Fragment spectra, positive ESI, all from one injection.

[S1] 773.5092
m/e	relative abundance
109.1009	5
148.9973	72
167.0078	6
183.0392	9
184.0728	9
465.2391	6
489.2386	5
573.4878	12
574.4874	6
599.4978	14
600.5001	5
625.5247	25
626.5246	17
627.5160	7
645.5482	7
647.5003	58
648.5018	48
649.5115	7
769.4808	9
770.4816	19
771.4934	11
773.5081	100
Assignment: Tentative composition C45H74O8P+. Another ion of the same compound would help confirm this. RT 692 s.

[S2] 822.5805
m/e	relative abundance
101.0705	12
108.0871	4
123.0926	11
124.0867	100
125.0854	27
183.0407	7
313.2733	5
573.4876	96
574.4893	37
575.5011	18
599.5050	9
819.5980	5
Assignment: Low-mass fragments fit 124.0867 C6H10N3+, 101.0705 C4H9N2O+. RT 656 s.

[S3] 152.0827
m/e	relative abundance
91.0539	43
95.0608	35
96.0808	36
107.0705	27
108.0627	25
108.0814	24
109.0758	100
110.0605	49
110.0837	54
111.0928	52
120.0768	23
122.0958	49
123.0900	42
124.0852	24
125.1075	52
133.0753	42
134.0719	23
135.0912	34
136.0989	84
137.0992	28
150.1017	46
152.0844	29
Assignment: Mass differences fit H2O to 134.0719, HNCO to 109.0758. Low-mass fragments fit 110.0605 C6H8NO+, 109.0758 C6H9N2+, 108.0814 C7H10N+, 96.0808 C6H10N+, 95.0608 C5H7N2+, 91.0539 C7H7+. Often a marker: 91.0539 (benzyl or tropylium); isomers are possible. RT 788 s.

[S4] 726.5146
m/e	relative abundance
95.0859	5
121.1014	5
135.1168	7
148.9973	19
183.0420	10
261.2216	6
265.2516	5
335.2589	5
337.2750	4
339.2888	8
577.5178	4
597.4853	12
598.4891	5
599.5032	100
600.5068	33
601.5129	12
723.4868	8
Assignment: Tentative composition C41H74O8P+. The selected precursor is its M+1 isotope peak. RT 671 s.

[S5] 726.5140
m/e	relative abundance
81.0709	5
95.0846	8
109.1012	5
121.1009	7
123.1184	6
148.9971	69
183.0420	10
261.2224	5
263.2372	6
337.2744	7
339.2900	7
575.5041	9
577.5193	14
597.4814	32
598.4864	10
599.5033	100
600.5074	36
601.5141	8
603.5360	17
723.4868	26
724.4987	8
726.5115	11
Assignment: Tentative composition C41H74O8P+. The selected precursor is its M+1 isotope peak. RT 697 s.

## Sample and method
Source given for the study: food metagenome
Instrument: maXis
Sample: extract: ethanol-water (19:1); food category: food_source_plant; material: Sweet_potato_leaves_squash_leaves_pumpkin_leaves_chrysanthemum_leaves_bean_leaves_or_swamp_cabbage_cooked_fat_not_added; setting: solid material, frozen; method: C18 reverse phase UHPLC, ESI positive, Bruker maXis impact HD
Data set: GFOP - Food - Beverage - Data set 1
Repository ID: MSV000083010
